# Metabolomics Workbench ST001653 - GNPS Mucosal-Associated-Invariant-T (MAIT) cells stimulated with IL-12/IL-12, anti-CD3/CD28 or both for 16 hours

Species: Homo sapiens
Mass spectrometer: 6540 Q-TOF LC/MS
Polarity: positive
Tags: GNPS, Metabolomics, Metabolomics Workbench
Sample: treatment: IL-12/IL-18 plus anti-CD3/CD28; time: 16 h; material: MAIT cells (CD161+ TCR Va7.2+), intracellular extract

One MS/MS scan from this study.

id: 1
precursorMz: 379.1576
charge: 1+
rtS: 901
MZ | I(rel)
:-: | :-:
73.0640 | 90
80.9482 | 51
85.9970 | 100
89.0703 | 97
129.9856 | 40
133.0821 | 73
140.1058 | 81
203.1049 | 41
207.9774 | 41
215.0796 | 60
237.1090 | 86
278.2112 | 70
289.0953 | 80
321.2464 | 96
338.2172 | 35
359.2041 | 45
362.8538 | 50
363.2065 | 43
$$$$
Fragments with one fitting formula: 89.0703 C3H9N2O+. Formula: undetermined. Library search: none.
